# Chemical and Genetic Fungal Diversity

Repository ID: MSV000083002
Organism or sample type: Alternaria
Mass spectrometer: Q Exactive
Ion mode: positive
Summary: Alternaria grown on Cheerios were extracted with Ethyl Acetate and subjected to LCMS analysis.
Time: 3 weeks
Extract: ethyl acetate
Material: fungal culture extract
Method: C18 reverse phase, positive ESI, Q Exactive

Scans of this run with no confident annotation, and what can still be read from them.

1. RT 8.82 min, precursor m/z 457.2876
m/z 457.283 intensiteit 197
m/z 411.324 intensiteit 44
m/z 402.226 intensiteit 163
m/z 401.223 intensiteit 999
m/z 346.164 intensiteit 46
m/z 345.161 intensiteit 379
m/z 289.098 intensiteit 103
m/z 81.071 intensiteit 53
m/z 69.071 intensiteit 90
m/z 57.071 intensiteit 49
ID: Ion formula probably C28H42O3P+. A better scan would help confirm this. (p = 0.53).
Possible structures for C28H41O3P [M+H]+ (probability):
CC(C)(C)c1cc(C(C)(C)C)c2op(O)oc3c(C(C)(C)C)cc(C(C)(C)C)cc3c2c1 0.12
something else 0.88

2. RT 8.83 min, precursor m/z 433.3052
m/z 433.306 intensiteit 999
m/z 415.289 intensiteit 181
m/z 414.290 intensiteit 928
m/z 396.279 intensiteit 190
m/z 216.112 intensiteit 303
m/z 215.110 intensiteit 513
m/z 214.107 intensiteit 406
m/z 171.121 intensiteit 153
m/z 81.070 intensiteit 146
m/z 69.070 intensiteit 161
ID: The ion is C25H41N2O4+. Another ion of the same compound would help confirm this.

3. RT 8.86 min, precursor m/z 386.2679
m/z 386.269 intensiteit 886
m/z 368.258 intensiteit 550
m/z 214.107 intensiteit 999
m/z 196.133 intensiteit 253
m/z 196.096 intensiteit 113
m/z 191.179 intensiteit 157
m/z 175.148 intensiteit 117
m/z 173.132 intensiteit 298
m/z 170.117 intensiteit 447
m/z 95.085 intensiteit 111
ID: Ion C24H36NO3+, likely [M+H]+ of C24H35NO3; structure open. (p = 0.90)

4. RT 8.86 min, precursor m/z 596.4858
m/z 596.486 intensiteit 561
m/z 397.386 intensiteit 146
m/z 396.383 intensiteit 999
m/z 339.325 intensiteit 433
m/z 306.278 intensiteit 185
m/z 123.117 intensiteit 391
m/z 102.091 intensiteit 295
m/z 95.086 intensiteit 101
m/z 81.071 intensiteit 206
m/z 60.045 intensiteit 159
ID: Ion C35H66NO6+, likely [M+H]+ of C35H65NO6; structure open. Likely class: Fatty Acyls. (p = 0.77).
Possible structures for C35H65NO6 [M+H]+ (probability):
CCCCCCCCCCCCCCCCCCCC(=O)OCCN1C(C)(C)CC(OC(=O)CCC(=O)O)CC1(C)C (in silico) 0.15
something else 0.85

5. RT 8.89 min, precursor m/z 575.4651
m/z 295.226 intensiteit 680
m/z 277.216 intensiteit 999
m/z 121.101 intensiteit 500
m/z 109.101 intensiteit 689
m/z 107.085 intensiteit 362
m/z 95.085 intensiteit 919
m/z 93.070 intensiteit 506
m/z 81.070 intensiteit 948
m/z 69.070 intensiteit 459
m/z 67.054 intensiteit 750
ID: Ion formula probably C36H63O5+.

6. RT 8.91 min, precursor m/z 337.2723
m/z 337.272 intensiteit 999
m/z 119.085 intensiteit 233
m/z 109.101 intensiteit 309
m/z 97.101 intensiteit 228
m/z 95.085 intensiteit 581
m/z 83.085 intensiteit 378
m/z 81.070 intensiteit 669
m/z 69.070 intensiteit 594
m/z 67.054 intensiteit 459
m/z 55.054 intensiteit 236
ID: Tentatively the lipid MG 18:2 (C21H38O4, [M+H-H2O]+). (p = 0.70)

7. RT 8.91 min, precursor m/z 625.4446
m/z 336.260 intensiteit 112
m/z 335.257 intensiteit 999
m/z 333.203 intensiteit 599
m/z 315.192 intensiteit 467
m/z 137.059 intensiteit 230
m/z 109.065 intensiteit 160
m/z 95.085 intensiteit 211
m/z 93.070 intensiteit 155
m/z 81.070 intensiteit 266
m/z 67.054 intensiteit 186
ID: Ion formula probably C39H61O6+. A better scan would help confirm this. (p = 0.75)

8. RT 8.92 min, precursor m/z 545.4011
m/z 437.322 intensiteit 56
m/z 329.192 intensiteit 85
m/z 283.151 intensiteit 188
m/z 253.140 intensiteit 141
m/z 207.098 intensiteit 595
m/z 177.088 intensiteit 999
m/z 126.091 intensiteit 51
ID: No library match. Formula: undetermined. Low-mass fragments fit 126.091 C7H12NO+.
